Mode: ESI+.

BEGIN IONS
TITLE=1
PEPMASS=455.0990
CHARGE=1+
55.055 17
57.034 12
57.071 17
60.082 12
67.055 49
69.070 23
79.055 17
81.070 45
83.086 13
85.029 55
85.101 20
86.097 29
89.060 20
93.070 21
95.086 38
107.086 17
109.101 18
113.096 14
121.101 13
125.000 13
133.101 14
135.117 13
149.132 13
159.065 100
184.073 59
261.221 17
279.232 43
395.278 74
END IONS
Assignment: Low-mass fragments fit 109.101 C8H13+, 107.086 C8H11+, 95.086 C7H11+, 93.070 C7H9+, 89.060 C4H9O2+, 86.097 C5H12N+, 85.101 C6H13+, 85.029 C4H5O2+, 83.086 C6H11+, 81.070 C6H9+, 79.055 C6H7+, 69.070 C5H9+, 67.055 C5H7+, 60.082 C3H10N+, 57.071 C4H9+, 57.034 C3H5O+, 55.055 C4H7+. Observed at 7.2 min.

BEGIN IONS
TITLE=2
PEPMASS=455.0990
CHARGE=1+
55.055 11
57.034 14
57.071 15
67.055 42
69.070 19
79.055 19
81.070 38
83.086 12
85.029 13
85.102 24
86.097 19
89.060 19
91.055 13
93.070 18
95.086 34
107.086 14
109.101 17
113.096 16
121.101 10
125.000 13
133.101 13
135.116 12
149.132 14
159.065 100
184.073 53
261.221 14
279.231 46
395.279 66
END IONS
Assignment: Low-mass fragments fit 109.101 C8H13+, 107.086 C8H11+, 95.086 C7H11+, 93.070 C7H9+, 91.055 C7H7+, 89.060 C4H9O2+, 86.097 C5H12N+, 85.102 C6H13+, 85.029 C4H5O2+, 83.086 C6H11+, 81.070 C6H9+, 79.055 C6H7+, 69.070 C5H9+, 67.055 C5H7+, 57.071 C4H9+, 57.034 C3H5O+, 55.055 C4H7+. Observed at 7.2 min.

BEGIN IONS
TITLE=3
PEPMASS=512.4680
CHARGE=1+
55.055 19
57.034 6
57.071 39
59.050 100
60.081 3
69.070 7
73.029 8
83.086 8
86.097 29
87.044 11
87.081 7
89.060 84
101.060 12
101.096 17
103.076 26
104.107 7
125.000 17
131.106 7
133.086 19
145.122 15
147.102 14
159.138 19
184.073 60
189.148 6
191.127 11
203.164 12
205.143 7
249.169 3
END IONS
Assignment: Low-mass fragments fit 104.107 C5H14NO+, 89.060 C4H9O2+, 87.044 C4H7O2+, 86.097 C5H12N+, 83.086 C6H11+, 73.029 C3H5O2+, 69.070 C5H9+, 59.050 C3H7O+, 57.071 C4H9+, 57.034 C3H5O+, 55.055 C4H7+. Observed at 7.2 min.

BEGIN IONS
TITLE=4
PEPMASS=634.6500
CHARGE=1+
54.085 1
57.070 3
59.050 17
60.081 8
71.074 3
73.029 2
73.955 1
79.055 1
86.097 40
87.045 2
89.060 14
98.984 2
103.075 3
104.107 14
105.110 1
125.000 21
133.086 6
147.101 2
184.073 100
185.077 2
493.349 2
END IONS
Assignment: Low-mass fragments fit 104.107 C5H14NO+, 89.060 C4H9O2+, 86.097 C5H12N+, 60.081 C3H10N+, 59.050 C3H7O+. Observed at 7.2 min.

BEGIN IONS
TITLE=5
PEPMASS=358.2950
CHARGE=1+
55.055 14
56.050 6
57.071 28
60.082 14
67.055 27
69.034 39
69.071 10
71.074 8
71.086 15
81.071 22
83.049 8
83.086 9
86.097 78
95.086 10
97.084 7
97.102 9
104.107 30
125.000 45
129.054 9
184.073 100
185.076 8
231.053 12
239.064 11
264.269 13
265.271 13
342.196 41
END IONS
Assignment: Low-mass fragments fit 104.107 C5H14NO+, 97.102 C7H13+, 95.086 C7H11+, 86.097 C5H12N+, 83.086 C6H11+, 81.071 C6H9+, 71.086 C5H11+, 69.071 C5H9+, 67.055 C5H7+, 60.082 C3H10N+, 57.071 C4H9+, 56.050 C3H6N+, 55.055 C4H7+. Observed at 7.2 min.

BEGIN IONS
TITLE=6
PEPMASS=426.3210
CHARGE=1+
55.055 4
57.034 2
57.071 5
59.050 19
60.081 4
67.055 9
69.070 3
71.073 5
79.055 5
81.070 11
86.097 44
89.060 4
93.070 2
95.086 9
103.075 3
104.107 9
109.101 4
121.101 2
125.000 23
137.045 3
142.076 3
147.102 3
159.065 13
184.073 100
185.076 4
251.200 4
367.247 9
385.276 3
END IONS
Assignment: Low-mass fragments fit 104.107 C5H14NO+, 95.086 C7H11+, 86.097 C5H12N+, 81.070 C6H9+, 79.055 C6H7+, 67.055 C5H7+, 59.050 C3H7O+. Observed at 7.2 min.

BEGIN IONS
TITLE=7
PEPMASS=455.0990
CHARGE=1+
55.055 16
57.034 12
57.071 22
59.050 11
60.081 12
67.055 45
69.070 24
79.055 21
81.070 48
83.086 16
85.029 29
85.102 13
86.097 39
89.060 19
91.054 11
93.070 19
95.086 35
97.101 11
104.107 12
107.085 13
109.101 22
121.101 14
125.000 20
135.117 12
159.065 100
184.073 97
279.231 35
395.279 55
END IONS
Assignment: Low-mass fragments fit 109.101 C8H13+, 104.107 C5H14NO+, 97.101 C7H13+, 95.086 C7H11+, 93.070 C7H9+, 91.054 C7H7+, 89.060 C4H9O2+, 86.097 C5H12N+, 85.102 C6H13+, 85.029 C4H5O2+, 83.086 C6H11+, 81.070 C6H9+, 79.055 C6H7+, 69.070 C5H9+, 67.055 C5H7+, 60.081 C3H10N+, 59.050 C3H7O+, 57.071 C4H9+, 57.034 C3H5O+, 55.055 C4H7+. Observed at 7.2 min.

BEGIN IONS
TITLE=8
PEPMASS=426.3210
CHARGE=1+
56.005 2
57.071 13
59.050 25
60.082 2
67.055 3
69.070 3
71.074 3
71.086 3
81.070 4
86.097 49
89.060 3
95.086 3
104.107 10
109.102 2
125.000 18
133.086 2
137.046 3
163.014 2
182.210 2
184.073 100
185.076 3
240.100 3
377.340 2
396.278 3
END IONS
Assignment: Low-mass fragments fit 104.107 C5H14NO+, 86.097 C5H12N+, 59.050 C3H7O+, 57.071 C4H9+. Observed at 7.2 min.

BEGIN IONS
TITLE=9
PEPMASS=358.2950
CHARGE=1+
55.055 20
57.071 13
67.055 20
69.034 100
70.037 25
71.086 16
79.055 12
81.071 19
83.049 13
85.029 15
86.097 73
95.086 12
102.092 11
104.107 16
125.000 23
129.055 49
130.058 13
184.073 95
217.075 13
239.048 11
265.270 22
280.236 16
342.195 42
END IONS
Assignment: Low-mass fragments fit 104.107 C5H14NO+, 95.086 C7H11+, 86.097 C5H12N+, 85.029 C4H5O2+, 81.071 C6H9+, 79.055 C6H7+, 71.086 C5H11+, 67.055 C5H7+, 57.071 C4H9+, 55.055 C4H7+. Observed at 7.2 min.

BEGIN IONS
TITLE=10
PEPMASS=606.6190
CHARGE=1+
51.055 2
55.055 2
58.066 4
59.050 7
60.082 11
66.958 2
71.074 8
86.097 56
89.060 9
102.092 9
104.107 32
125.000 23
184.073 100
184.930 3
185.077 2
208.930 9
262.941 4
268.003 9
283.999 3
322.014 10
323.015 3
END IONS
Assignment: Low-mass fragments fit 104.107 C5H14NO+, 89.060 C4H9O2+, 86.097 C5H12N+, 60.082 C3H10N+, 59.050 C3H7O+. Observed at 7.2 min.

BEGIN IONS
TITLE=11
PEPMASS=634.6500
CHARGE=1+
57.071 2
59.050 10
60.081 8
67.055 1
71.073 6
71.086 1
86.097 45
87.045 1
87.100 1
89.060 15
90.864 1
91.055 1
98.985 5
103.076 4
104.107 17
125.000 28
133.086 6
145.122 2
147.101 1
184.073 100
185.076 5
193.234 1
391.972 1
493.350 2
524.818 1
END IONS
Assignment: Low-mass fragments fit 104.107 C5H14NO+, 89.060 C4H9O2+, 86.097 C5H12N+, 60.081 C3H10N+, 59.050 C3H7O+. Observed at 7.2 min.

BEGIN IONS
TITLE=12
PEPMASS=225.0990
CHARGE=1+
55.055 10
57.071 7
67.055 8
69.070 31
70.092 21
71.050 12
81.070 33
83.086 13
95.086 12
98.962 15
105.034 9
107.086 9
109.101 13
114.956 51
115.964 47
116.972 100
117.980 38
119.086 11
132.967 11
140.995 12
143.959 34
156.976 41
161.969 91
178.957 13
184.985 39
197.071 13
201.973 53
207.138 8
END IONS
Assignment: Reads as inorganic or metal-containing ion. This scan alone may not settle the call. (p = 0.78). Observed at 7.2 min.

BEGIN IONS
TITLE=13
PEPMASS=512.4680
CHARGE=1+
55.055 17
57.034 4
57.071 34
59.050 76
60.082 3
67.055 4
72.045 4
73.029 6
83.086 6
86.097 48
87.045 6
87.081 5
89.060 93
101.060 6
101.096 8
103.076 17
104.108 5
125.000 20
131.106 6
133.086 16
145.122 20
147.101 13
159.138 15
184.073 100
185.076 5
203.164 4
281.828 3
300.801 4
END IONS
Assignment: Low-mass fragments fit 89.060 C4H9O2+, 87.045 C4H7O2+, 86.097 C5H12N+, 83.086 C6H11+, 73.029 C3H5O2+, 59.050 C3H7O+, 57.071 C4H9+, 55.055 C4H7+. Observed at 7.2 min.

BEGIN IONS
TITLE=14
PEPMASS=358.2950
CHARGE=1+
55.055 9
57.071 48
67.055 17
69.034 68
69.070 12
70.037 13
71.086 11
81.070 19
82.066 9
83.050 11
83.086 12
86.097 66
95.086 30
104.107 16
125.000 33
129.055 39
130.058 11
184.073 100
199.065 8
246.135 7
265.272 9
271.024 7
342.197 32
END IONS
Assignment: Low-mass fragments fit 104.107 C5H14NO+, 95.086 C7H11+, 86.097 C5H12N+, 83.086 C6H11+, 82.066 C5H8N+, 81.070 C6H9+, 71.086 C5H11+, 69.070 C5H9+, 67.055 C5H7+, 57.071 C4H9+, 55.055 C4H7+. Observed at 7.2 min.

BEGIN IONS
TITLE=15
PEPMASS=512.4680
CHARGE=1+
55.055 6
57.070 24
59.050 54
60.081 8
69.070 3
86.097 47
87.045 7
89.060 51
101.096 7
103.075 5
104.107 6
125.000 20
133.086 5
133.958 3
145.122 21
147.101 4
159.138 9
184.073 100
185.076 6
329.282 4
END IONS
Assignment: Low-mass fragments fit 104.107 C5H14NO+, 89.060 C4H9O2+, 87.045 C4H7O2+, 86.097 C5H12N+, 60.081 C3H10N+, 59.050 C3H7O+, 57.070 C4H9+, 55.055 C4H7+. Observed at 7.2 min.

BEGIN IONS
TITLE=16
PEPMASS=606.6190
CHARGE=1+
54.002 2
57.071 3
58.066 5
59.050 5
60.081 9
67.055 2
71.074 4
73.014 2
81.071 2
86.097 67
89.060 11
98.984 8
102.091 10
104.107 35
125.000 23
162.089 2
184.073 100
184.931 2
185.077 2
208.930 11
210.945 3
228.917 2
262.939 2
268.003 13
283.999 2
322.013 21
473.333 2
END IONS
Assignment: Low-mass fragments fit 104.107 C5H14NO+, 89.060 C4H9O2+, 86.097 C5H12N+, 60.081 C3H10N+, 59.050 C3H7O+. Observed at 7.2 min.

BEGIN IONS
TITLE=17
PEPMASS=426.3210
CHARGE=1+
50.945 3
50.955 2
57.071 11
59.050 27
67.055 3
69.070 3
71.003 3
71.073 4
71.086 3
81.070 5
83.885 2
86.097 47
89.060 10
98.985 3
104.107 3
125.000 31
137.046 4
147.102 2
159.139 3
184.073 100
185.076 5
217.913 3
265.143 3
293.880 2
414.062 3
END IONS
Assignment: Low-mass fragments fit 89.060 C4H9O2+, 86.097 C5H12N+, 59.050 C3H7O+, 57.071 C4H9+. Observed at 7.2 min.

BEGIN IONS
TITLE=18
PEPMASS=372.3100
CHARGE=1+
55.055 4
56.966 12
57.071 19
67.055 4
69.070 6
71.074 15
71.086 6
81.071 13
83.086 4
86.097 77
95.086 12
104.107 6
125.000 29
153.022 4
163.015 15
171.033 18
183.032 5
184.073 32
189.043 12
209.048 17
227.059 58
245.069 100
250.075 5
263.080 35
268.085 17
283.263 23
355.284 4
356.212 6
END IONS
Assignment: Low-mass fragments fit 104.107 C5H14NO+, 95.086 C7H11+, 86.097 C5H12N+, 81.071 C6H9+, 71.086 C5H11+, 69.070 C5H9+, 57.071 C4H9+. Observed at 7.2 min.

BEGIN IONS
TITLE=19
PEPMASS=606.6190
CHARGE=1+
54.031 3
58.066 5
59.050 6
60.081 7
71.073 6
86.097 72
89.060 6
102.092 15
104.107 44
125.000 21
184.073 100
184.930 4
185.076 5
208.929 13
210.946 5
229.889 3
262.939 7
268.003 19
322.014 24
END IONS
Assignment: Low-mass fragments fit 104.107 C5H14NO+, 89.060 C4H9O2+, 86.097 C5H12N+, 60.081 C3H10N+, 59.050 C3H7O+. Observed at 7.2 min.

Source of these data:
Species: Papio
Mass spectrometer: Q Exactive
Preparation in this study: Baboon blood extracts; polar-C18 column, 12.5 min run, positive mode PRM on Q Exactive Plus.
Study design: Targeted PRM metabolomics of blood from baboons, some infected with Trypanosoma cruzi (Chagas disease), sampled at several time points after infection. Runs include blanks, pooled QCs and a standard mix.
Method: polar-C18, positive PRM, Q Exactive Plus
Material: blood
Data set: Massive UTEP BB Pos PRM 04192019
